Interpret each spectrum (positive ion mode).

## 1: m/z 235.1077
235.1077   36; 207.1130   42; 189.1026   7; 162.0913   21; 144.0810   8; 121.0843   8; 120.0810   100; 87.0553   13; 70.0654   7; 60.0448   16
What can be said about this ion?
Tentatively CYCLO(-PHE-SER), O=C1NC(Cc2ccccc2)C(=O)NC1CO or a related isomer (C12H14N2O3, [M+H]+). Likely class: Carboxylic acids and derivatives. Retention time: 1.2 min.
Peak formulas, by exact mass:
- 60.0448 C2H6NO+
- 70.0654 C4H8N+
- 87.0553 C3H7N2O+
- 120.0810 C8H10N+
- 144.0810 C10H10N+
- 162.0913 C10H12NO+
- 189.1026 C11H13N2O+
- 207.1130 C11H15N2O2+
- 235.1077 C12H15N2O3+ (precursor)
Ranked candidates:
- CYCLO(-PHE-SER), O=C1NC(Cc2ccccc2)C(=O)NC1CO as [M+H]+, p=0.62
- Ser-phe, NC(CO)C(=O)NC(Cc1ccccc1)C(=O)O as [M+H-H2O]+, p=0.06
- not listed, p=0.32

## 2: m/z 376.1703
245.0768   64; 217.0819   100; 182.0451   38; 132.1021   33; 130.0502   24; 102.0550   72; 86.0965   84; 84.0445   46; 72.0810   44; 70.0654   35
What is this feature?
Tentatively Asp-Glu-Leu, CC(C)CC(NC(=O)C(CCC(=O)O)NC(=O)C(N)CC(=O)O)C(=O)O or a related isomer (C15H25N3O8, [M+H]+). Retention time: 1.2 min.
Peak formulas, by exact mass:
- 70.0654 C4H8N+
- 72.0810 C4H10N+
- 84.0445 C4H6NO+
- 86.0965 C5H12N+
- 102.0550 C4H8NO2+
- 130.0502 C5H8NO3+
- 132.1021 C6H14NO2+
- 182.0451 C8H8NO4+
- 217.0819 C8H13N2O5+
- 245.0768 C9H13N2O6+
Ranked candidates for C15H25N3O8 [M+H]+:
- Asp-Glu-Ile, CCC(C)C(NC(=O)C(CCC(=O)O)NC(=O)C(N)CC(=O)O)C(=O)O, p=0.09
- Asp-Glu-Leu, CC(C)CC(NC(=O)C(CCC(=O)O)NC(=O)C(N)CC(=O)O)C(=O)O, p=0.08
- not listed, p=0.83

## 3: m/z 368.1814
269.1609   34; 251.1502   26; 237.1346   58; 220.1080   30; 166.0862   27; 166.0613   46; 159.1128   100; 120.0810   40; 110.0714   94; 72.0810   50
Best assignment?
Tentatively Ser-Val-Tyr, CC(C)C(NC(=O)C(N)CO)C(=O)NC(Cc1ccc(O)cc1)C(=O)O or a related isomer (C17H25N3O6, [M+H]+). A better scan would help confirm this. Retention time: 1.2 min.
Peak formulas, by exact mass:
- 72.0810 C4H10N+
- 110.0714 C5H8N3+
- 120.0810 C8H10N+
- 159.1128 C7H15N2O2+
- 166.0613 C7H8N3O2+
- 166.0862 C9H12NO2+
- 220.1080 C11H14N3O2+
Ranked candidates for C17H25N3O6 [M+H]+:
- Ser-Val-Tyr, CC(C)C(NC(=O)C(N)CO)C(=O)NC(Cc1ccc(O)cc1)C(=O)O, p=0.26
- Val-Ser-Tyr, CC(C)C(N)C(=O)NC(CO)C(=O)NC(Cc1ccc(O)cc1)C(=O)O, p=0.07
- not listed, p=0.67

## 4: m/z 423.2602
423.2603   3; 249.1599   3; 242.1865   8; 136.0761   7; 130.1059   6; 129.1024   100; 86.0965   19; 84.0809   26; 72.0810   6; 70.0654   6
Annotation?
Tentatively Lys-Leu-Tyr, CC(C)CC(NC(=O)C(N)CCCCN)C(=O)NC(Cc1ccc(O)cc1)C(=O)O or a related isomer (C21H34N4O5, [M+H]+). Likely class: Polypeptides. Retention time: 1.2 min.
Peak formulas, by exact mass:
- 70.0654 C4H8N+
- 72.0810 C4H10N+
- 84.0809 C5H10N+
- 86.0965 C5H12N+
- 129.1024 C6H13N2O+
- 136.0761 C8H10NO+
- 242.1865 C12H24N3O2+
- 423.2603 C21H35N4O5+ (precursor)
Ranked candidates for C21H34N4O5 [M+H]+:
- Lys-Leu-Tyr, CC(C)CC(NC(=O)C(N)CCCCN)C(=O)NC(Cc1ccc(O)cc1)C(=O)O, p=0.24
- Lys-Ile-Tyr, CCC(C)C(NC(=O)C(N)CCCCN)C(=O)NC(Cc1ccc(O)cc1)C(=O)O, p=0.13
- Leu-Lys-Tyr, CC(C)CC(N)C(=O)NC(CCCCN)C(=O)NC(Cc1ccc(O)cc1)C(=O)O, p=0.11
- not listed, p=0.52

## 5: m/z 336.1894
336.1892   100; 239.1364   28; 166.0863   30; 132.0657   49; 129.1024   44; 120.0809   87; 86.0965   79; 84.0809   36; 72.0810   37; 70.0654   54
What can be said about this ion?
Tentatively Pro-Val-Val, CC(C)C(NC(=O)C(NC(=O)C1CCCN1)C(C)C)C(=O)O or a related isomer (C15H27N3O4, [M+Na]+). This ion alone may not settle the call. Retention time: 1.2 min.
Peak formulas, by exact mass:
- 70.0654 C4H8N+
- 72.0810 C4H10N+
- 84.0809 C5H10N+
- 86.0965 C5H12N+
- 120.0809 C8H10N+
- 129.1024 C6H13N2O+
- 132.0657 C5H10NO3+
- 166.0863 C9H12NO2+
- 239.1364 C10H20N2NaO3+
- 336.1892 C15H27N3NaO4+ (precursor)

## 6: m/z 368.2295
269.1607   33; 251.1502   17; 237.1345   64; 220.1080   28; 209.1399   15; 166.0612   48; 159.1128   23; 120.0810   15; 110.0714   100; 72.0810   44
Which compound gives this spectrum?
Likely formula C17H29N5O4 ([M+H]+, ion C17H30N5O4+). Likely class: Polypeptides. Retention time: 1.2 min.
Peak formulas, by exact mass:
- 72.0810 C4H10N+
- 110.0714 C5H8N3+
- 120.0810 C8H10N+
- 159.1128 C7H15N2O2+
- 166.0612 C7H8N3O2+
- 209.1399 C10H17N4O+
- 220.1080 C11H14N3O2+
- 237.1345 C11H17N4O2+
- 251.1502 C12H19N4O2+
- 269.1607 C12H21N4O3+
Ranked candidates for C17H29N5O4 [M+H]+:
- CCC(C)C(NC(=O)C(Cc1cnc[nH]1)NC(=O)C(N)C(C)C)C(=O)O, p=0.14
- CC(C)CC(NC(=O)C(Cc1cnc[nH]1)NC(=O)C(N)C(C)C)C(=O)O, p=0.07
- not listed, p=0.79

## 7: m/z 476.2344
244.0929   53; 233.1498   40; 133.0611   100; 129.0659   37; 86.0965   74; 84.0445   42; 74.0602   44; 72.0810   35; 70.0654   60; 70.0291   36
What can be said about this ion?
Likely formula C19H33N5O9 ([M+H]+, ion C19H34N5O9+). Retention time: 1.2 min.
Peak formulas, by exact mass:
- 70.0291 C3H4NO+
- 70.0654 C4H8N+
- 72.0810 C4H10N+
- 74.0602 C3H8NO+
- 84.0445 C4H6NO+
- 86.0965 C5H12N+
- 129.0659 C5H9N2O2+
- 133.0611 C4H9N2O3+
- 233.1498 C10H21N2O4+
- 244.0929 C9H14N3O5+

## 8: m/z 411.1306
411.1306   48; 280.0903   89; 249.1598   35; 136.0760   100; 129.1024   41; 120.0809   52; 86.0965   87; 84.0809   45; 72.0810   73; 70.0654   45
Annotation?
Best ion formula, uncertain: C15H24N4NaO6S+. Retention time: 1.2 min.
Peak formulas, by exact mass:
- 70.0654 C4H8N+
- 72.0810 C4H10N+
- 84.0809 C5H10N+
- 86.0965 C5H12N+
- 120.0809 C8H10N+
- 129.1024 C6H13N2O+
- 136.0760 C8H10NO+
- 249.1598 C14H21N2O2+
- 280.0903 C10H15N3NaO5+
- 411.1306 C15H24N4NaO6S+ (precursor)
Ranked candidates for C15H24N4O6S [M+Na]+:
- CSCCC(NC(=O)C(CCC(N)=O)NC(=O)C1CCC(=O)N1)C(=O)O (in silico), p=0.16
- not listed, p=0.84

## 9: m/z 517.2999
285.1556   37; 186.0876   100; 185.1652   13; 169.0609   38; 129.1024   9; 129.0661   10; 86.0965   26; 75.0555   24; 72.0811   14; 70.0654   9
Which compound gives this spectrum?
Low-mass fragments fit 169.0609 C7H9N2O3+, 129.1024 C6H13N2O+, 129.0661 C5H9N2O2+, 86.0965 C5H12N+, 75.0555 C2H7N2O+, 72.0811 C4H10N+, 70.0654 C4H8N+. Possible markers: 86.0965 (leucine or isoleucine immonium). Retention time: 1.2 min.

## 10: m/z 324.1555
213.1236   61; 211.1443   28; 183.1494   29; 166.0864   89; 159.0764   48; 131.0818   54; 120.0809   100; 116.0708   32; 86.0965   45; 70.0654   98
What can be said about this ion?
Tentatively Ala-Ser-Phe, CC(N)C(=O)NC(CO)C(=O)NC(Cc1ccccc1)C(=O)O or a related isomer (C15H21N3O5, [M+H]+). A better scan would help confirm this. Retention time: 1.2 min.
Peak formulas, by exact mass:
- 70.0654 C4H8N+
- 86.0965 C5H12N+
- 116.0708 C5H10NO2+
- 120.0809 C8H10N+
- 131.0818 C5H11N2O2+
- 159.0764 C6H11N2O3+
- 166.0864 C9H12NO2+
- 183.1494 C10H19N2O+
- 211.1443 C11H19N2O2+
- 213.1236 C10H17N2O3+
Ranked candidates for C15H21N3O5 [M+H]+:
- Ala-Ser-Phe, CC(N)C(=O)NC(CO)C(=O)NC(Cc1ccccc1)C(=O)O, p=0.66
- not listed, p=0.34

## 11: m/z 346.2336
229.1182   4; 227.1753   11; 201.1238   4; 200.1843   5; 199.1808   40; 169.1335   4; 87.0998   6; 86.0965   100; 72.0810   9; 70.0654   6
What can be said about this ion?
Tentatively Leu-Leu-Thr, CC(C)CC(N)C(=O)NC(CC(C)C)C(=O)NC(C(=O)O)C(C)O or a related isomer (C16H31N3O5, [M+H]+). Likely class: Polypeptides. Retention time: 1.3 min.
Peak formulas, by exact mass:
- 70.0654 C4H8N+
- 72.0810 C4H10N+
- 86.0965 C5H12N+
- 169.1335 C9H17N2O+
- 199.1808 C11H23N2O+
- 227.1753 C12H23N2O2+
- 229.1182 C10H17N2O4+

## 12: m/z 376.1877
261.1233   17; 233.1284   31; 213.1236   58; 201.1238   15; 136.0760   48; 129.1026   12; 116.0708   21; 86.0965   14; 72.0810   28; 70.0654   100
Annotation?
Tentatively Tyr-Pro-Pro, NC(Cc1ccc(O)cc1)C(=O)N1CCCC1C(=O)N1CCCC1C(=O)O or a related isomer (C19H25N3O5, [M+H]+). Likely class: Polypeptides. Retention time: 1.3 min.
Peak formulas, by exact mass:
- 70.0654 C4H8N+
- 72.0810 C4H10N+
- 86.0965 C5H12N+
- 116.0708 C5H10NO2+
- 129.1026 C6H13N2O+
- 136.0760 C8H10NO+
- 201.1238 C9H17N2O3+
- 213.1236 C10H17N2O3+
- 233.1284 C13H17N2O2+
- 261.1233 C14H17N2O3+
Ranked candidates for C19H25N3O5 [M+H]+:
- Tyr-Pro-Pro, NC(Cc1ccc(O)cc1)C(=O)N1CCCC1C(=O)N1CCCC1C(=O)O, p=0.56
- not listed, p=0.44

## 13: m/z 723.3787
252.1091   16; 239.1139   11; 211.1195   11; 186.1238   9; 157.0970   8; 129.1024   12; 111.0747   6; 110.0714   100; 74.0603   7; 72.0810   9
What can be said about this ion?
Low-mass fragments fit 157.0970 C7H13N2O2+, 129.1024 C6H13N2O+, 110.0714 C5H8N3+, 74.0603 C3H8NO+, 72.0810 C4H10N+. Possible markers: 110.0714 (histidine immonium). Retention time: 1.3 min.

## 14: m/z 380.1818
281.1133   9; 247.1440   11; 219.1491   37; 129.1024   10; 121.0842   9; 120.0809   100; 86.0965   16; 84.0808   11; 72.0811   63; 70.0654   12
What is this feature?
Likely Val-Phe-Asp, CC(C)C(N)C(=O)NC(Cc1ccccc1)C(=O)NC(CC(=O)O)C(=O)O or a close isomer (C18H25N3O6, [M+H]+). Retention time: 1.3 min.
Peak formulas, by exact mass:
- 70.0654 C4H8N+
- 72.0811 C4H10N+
- 84.0808 C5H10N+
- 86.0965 C5H12N+
- 120.0809 C8H10N+
- 129.1024 C6H13N2O+
- 219.1491 C13H19N2O+
- 247.1440 C14H19N2O2+
- 281.1133 C13H17N2O5+
Ranked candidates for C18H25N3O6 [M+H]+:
- Val-Phe-Asp, CC(C)C(N)C(=O)NC(Cc1ccccc1)C(=O)NC(CC(=O)O)C(=O)O, p=0.71
- not listed, p=0.29

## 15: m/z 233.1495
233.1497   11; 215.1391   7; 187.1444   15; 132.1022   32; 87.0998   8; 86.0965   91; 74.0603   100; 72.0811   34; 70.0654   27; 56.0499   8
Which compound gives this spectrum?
Likely formula C10H20N2O4 ([M+H]+, ion C10H21N2O4+). Likely class: Carboxylic acids and derivatives. Retention time: 1.3 min.
Peak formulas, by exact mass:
- 56.0499 C3H6N+
- 70.0654 C4H8N+
- 72.0811 C4H10N+
- 74.0603 C3H8NO+
- 86.0965 C5H12N+
- 132.1022 C6H14NO2+
- 187.1444 C9H19N2O2+
- 215.1391 C10H19N2O3+
- 233.1497 C10H21N2O4+ (precursor)
Ranked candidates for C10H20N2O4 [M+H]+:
- Threonylleucine, CC(C)CC(NC(=O)C(N)C(C)O)C(=O)O, p=0.07
- Thr-Ile, CCC(C)C(NC(=O)C(N)C(C)O)C(=O)O, p=0.06
- not listed, p=0.87

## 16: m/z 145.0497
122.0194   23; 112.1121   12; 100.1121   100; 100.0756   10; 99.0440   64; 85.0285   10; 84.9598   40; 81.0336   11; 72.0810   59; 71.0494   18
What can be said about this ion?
Composition C6H9O4+; not identified further. Possibly formed in the source. Much of the strong signal is not assigned to this ion. Retention time: 1.4 min.

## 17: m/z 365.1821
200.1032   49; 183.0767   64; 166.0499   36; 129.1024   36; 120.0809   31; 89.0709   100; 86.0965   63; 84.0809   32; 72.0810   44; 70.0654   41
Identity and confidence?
Likely formula C17H24N4O5 ([M+H]+, ion C17H25N4O5+). Retention time: 1.4 min.
Peak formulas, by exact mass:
- 70.0654 C4H8N+
- 72.0810 C4H10N+
- 84.0809 C5H10N+
- 86.0965 C5H12N+
- 89.0709 C3H9N2O+
- 120.0809 C8H10N+
- 129.1024 C6H13N2O+
- 166.0499 C8H8NO3+
- 183.0767 C8H11N2O3+
- 200.1032 C8H14N3O3+
Ranked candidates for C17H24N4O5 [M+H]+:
- Ala-Gln-Phe, CC(N)C(=O)NC(CCC(N)=O)C(=O)NC(Cc1ccccc1)C(=O)O, p=0.49
- not listed, p=0.51

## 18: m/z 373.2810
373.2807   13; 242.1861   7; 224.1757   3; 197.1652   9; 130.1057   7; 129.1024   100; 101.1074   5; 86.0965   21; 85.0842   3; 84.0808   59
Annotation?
Tentatively Leu-Lys-Leu, CC(C)CC(N)C(=O)NC(CCCCN)C(=O)NC(CC(C)C)C(=O)O or a related isomer (C18H36N4O4, [M+H]+). Likely class: Polypeptides. Retention time: 1.4 min.
Peak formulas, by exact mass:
- 84.0808 C5H10N+
- 86.0965 C5H12N+
- 101.1074 C5H13N2+
- 129.1024 C6H13N2O+
- 197.1652 C11H21N2O+
- 242.1861 C12H24N3O2+
- 373.2807 C18H37N4O4+ (precursor)

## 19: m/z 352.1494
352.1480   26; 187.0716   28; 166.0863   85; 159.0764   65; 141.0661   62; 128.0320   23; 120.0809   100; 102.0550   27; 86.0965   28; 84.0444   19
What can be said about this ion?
Tentatively Gly-Glu-Phe, NCC(=O)NC(CCC(=O)O)C(=O)NC(Cc1ccccc1)C(=O)O or a related isomer (C16H21N3O6, [M+H]+). Likely class: Carboxylic acids and derivatives. Retention time: 1.4 min.
Peak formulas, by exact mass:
- 84.0444 C4H6NO+
- 86.0965 C5H12N+
- 102.0550 C4H8NO2+
- 120.0809 C8H10N+
- 141.0661 C6H9N2O2+
- 159.0764 C6H11N2O3+
- 166.0863 C9H12NO2+
- 187.0716 C7H11N2O4+
- 352.1480 C16H22N3O6+ (precursor)
Ranked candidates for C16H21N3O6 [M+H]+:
- Gly-Glu-Phe, NCC(=O)NC(CCC(=O)O)C(=O)NC(Cc1ccccc1)C(=O)O, p=0.65
- Glu-Gly-Phe, NC(CCC(=O)O)C(=O)NCC(=O)NC(Cc1ccccc1)C(=O)O, p=0.04
- not listed, p=0.31

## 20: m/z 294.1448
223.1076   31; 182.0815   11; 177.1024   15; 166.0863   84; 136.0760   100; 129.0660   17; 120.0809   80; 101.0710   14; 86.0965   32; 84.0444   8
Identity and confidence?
Tentatively Ala-Gly-Phe, CC(N)C(=O)NCC(=O)NC(Cc1ccccc1)C(=O)O or a related isomer (C14H19N3O4, [M+H]+). Retention time: 1.4 min.
Peak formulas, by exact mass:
- 84.0444 C4H6NO+
- 86.0965 C5H12N+
- 101.0710 C4H9N2O+
- 120.0809 C8H10N+
- 129.0660 C5H9N2O2+
- 136.0760 C8H10NO+
- 166.0863 C9H12NO2+
- 177.1024 C10H13N2O+
- 182.0815 C9H12NO3+
- 223.1076 C11H15N2O3+
Ranked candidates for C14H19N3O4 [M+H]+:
- Ala-Gly-Phe, CC(N)C(=O)NCC(=O)NC(Cc1ccccc1)C(=O)O, p=0.36
- not listed, p=0.64

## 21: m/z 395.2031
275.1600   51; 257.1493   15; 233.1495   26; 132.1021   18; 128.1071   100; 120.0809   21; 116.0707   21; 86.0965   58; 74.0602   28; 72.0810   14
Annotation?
Best ion formula, uncertain: C16H31N2O9+. Retention time: 1.4 min.
Peak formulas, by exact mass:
- 72.0810 C4H10N+
- 74.0602 C3H8NO+
- 86.0965 C5H12N+
- 116.0707 C5H10NO2+
- 120.0809 C8H10N+
- 128.1071 C7H14NO+
- 132.1021 C6H14NO2+
- 233.1495 C10H21N2O4+
- 257.1493 C12H21N2O4+
- 275.1600 C12H23N2O5+

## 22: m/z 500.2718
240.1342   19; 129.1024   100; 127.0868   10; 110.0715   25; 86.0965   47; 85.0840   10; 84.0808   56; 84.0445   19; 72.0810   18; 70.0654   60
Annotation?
Best ion formula, uncertain: C22H38N5O8+. Retention time: 1.4 min.
Peak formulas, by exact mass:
- 70.0654 C4H8N+
- 72.0810 C4H10N+
- 84.0445 C4H6NO+
- 84.0808 C5H10N+
- 86.0965 C5H12N+
- 110.0715 C5H8N3+
- 127.0868 C6H11N2O+
- 129.1024 C6H13N2O+
- 240.1342 C11H18N3O3+

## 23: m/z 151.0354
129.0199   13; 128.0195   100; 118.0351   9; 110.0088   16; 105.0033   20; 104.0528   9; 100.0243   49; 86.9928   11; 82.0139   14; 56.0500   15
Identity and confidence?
Probably not a sample metabolite as such: magnesium adduct ion, MgC5H7N2O2+. Retention time: 1.4 min.

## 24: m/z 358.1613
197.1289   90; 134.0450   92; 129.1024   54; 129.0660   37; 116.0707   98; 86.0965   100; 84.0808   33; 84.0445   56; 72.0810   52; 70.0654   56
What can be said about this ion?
Likely formula C15H23N3O7 ([M+H]+, ion C15H24N3O7+). Retention time: 1.5 min.
Peak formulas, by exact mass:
- 70.0654 C4H8N+
- 72.0810 C4H10N+
- 84.0445 C4H6NO+
- 84.0808 C5H10N+
- 86.0965 C5H12N+
- 116.0707 C5H10NO2+
- 129.0660 C5H9N2O2+
- 129.1024 C6H13N2O+
- 134.0450 C4H8NO4+
- 197.1289 C10H17N2O2+

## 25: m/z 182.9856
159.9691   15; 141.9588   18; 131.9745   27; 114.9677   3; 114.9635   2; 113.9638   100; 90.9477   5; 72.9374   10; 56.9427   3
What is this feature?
Likely inorganic or metal-containing ion. Retention time: 1.5 min.

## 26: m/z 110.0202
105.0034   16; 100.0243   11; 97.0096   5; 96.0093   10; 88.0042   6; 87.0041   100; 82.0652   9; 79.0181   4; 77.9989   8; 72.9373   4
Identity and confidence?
Probably not a sample metabolite as such: magnesium adduct ion, MgC2H4N3O+. Retention time: 1.5 min.

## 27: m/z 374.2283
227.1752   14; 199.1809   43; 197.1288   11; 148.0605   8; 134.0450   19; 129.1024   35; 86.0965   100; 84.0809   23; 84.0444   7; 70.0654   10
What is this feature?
Tentatively Ile-Ile-Glu, CCC(C)C(N)C(=O)NC(C(=O)NC(CCC(=O)O)C(=O)O)C(C)CC or a related isomer (C17H31N3O6, [M+H]+). Retention time: 1.5 min.
Peak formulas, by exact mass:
- 70.0654 C4H8N+
- 84.0444 C4H6NO+
- 84.0809 C5H10N+
- 86.0965 C5H12N+
- 129.1024 C6H13N2O+
- 134.0450 C4H8NO4+
- 148.0605 C5H10NO4+
- 197.1288 C10H17N2O2+
- 199.1809 C11H23N2O+
- 227.1752 C12H23N2O2+
Ranked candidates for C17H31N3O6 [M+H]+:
- Ile-Ile-Glu, CCC(C)C(N)C(=O)NC(C(=O)NC(CCC(=O)O)C(=O)O)C(C)CC, p=0.16
- Leu-Leu-Glu, CC(C)CC(N)C(=O)NC(CC(C)C)C(=O)NC(CCC(=O)O)C(=O)O, p=0.10
- Ile-Leu-Glu, CCC(C)C(N)C(=O)NC(CC(C)C)C(=O)NC(CCC(=O)O)C(=O)O, p=0.07
- Leu-Ile-Glu, CCC(C)C(NC(=O)C(N)CC(C)C)C(=O)NC(CCC(=O)O)C(=O)O, p=0.05
- not listed, p=0.62

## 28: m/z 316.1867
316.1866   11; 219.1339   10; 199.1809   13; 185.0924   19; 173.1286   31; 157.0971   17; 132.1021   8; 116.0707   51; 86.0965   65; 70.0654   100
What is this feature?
Tentatively Ser-Leu-Pro, CC(C)CC(NC(=O)C(N)CO)C(=O)N1CCCC1C(=O)O or a related isomer (C14H25N3O5, [M+H]+). Likely class: Carboxylic acids and derivatives. Retention time: 1.6 min.
Peak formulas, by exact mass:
- 70.0654 C4H8N+
- 86.0965 C5H12N+
- 116.0707 C5H10NO2+
- 132.1021 C6H14NO2+
- 157.0971 C7H13N2O2+
- 173.1286 C8H17N2O2+
- 185.0924 C8H13N2O3+
- 199.1809 C11H23N2O+
- 219.1339 C9H19N2O4+
- 316.1866 C14H26N3O5+ (precursor)
Ranked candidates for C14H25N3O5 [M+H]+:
- Ser-Ile-Pro, CCC(C)C(NC(=O)C(N)CO)C(=O)N1CCCC1C(=O)O, p=0.17
- Ser-Leu-Pro, CC(C)CC(NC(=O)C(N)CO)C(=O)N1CCCC1C(=O)O, p=0.05
- Ile-Ser-Pro, CCC(C)C(N)C(=O)NC(CO)C(=O)N1CCCC1C(=O)O, p=0.05
- not listed, p=0.73

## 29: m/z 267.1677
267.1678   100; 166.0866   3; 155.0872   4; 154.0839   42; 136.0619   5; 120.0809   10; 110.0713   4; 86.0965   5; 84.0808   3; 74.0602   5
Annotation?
Tentatively Leucylleucine, CC(C)CC(N)C(=O)NC(CC(C)C)C(=O)O or a related isomer (C12H24N2O3, [M+Na]+). Likely class: Carboxylic acids and derivatives. Retention time: 1.6 min.
Peak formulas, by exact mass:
- 74.0602 C3H8NO+
- 84.0808 C5H10N+
- 86.0965 C5H12N+
- 120.0809 C8H10N+
- 154.0839 C6H13NNaO2+
- 166.0866 C9H12NO2+
- 267.1678 C12H24N2NaO3+ (precursor)
Ranked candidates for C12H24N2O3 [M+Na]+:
- Isoleucylisoleucine, CCC(C)C(N)C(=O)NC(C(=O)O)C(C)CC, p=0.06
- H-Ile-Leu-OH, CCC(C)C(N)C(=O)NC(CC(C)C)C(=O)O, p=0.04
- Leucylleucine, CC(C)CC(N)C(=O)NC(CC(C)C)C(=O)O, p=0.04
- not listed, p=0.86

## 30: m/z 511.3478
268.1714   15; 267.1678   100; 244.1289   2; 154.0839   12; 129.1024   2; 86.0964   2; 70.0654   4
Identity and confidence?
Tentatively Leucylleucine, CC(C)CC(N)C(=O)NC(CC(C)C)C(=O)O or a related isomer (C12H24N2O3, [2M+Na]+). Likely class: Carboxylic acids and derivatives. This ion alone may not settle the call. Retention time: 1.6 min.
Peak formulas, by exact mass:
- 70.0654 C4H8N+
- 154.0839 C6H13NNaO2+
- 267.1678 C12H24N2NaO3+

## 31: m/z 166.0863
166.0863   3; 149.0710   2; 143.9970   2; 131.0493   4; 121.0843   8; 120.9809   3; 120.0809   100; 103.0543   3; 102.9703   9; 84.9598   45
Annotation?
[M+H]+ of C9H11NO2; best candidate, uncertain: Phenylalanine, NC(Cc1ccccc1)C(=O)O. Retention time: 1.6 min.
Peak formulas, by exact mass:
- 120.0809 C8H10N+
- 166.0863 C9H12NO2+ (precursor)
Ranked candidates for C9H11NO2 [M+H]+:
- Phenylalanine, NC(Cc1ccccc1)C(=O)O, p=0.50
- not listed, p=0.50

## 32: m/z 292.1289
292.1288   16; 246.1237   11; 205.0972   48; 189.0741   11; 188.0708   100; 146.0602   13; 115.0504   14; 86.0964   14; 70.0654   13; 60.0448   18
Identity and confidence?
Likely NC(CO)C(=O)NC(Cc1c[nH]c2ccccc12)C(=O)O or a close isomer (C14H17N3O4, [M+H]+). Likely class: Carboxylic acids and derivatives. Retention time: 1.6 min.
Peak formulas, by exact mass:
- 60.0448 C2H6NO+
- 70.0654 C4H8N+
- 86.0964 C5H12N+
- 115.0504 C4H7N2O2+
- 146.0602 C9H8NO+
- 188.0708 C11H10NO2+
- 205.0972 C11H13N2O2+
- 246.1237 C13H16N3O2+
- 292.1288 C14H18N3O4+ (precursor)
Ranked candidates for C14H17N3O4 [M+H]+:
- NC(CO)C(=O)NC(Cc1c[nH]c2ccccc12)C(=O)O, p=0.73
- not listed, p=0.27

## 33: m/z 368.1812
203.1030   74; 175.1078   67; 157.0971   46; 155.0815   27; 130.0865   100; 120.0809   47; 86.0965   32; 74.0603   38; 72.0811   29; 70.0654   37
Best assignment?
Tentatively Thr-Thr-Phe, CC(O)C(N)C(=O)NC(C(=O)NC(Cc1ccccc1)C(=O)O)C(C)O or a related isomer (C17H25N3O6, [M+H]+). Retention time: 1.6 min.
Peak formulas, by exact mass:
- 70.0654 C4H8N+
- 72.0811 C4H10N+
- 74.0603 C3H8NO+
- 86.0965 C5H12N+
- 120.0809 C8H10N+
- 130.0865 C6H12NO2+
- 155.0815 C7H11N2O2+
- 157.0971 C7H13N2O2+
- 175.1078 C7H15N2O3+
- 203.1030 C8H15N2O4+
Ranked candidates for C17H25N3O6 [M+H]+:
- Thr-Thr-Phe, CC(O)C(N)C(=O)NC(C(=O)NC(Cc1ccccc1)C(=O)O)C(C)O, p=0.67
- not listed, p=0.33

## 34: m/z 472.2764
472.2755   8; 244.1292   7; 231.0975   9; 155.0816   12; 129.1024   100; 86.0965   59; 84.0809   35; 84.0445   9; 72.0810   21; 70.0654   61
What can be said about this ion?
Best ion formula, uncertain: C21H38N5O7+. Retention time: 1.7 min.
Peak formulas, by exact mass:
- 70.0654 C4H8N+
- 72.0810 C4H10N+
- 84.0445 C4H6NO+
- 84.0809 C5H10N+
- 86.0965 C5H12N+
- 129.1024 C6H13N2O+
- 155.0816 C7H11N2O2+
- 231.0975 C9H15N2O5+
- 244.1292 C10H18N3O4+
- 472.2755 C21H38N5O7+ (precursor)

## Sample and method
Organism: Bacteroides vulgatus
Instrument: Q Exactive
Preparation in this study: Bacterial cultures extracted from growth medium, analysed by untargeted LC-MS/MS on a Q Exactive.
Sample metadata: strain: G000012825 | Phocaeicola vulgatus ATCC 8482; material: bacterial culture; treatment: bile acids added; time: 72 h
Data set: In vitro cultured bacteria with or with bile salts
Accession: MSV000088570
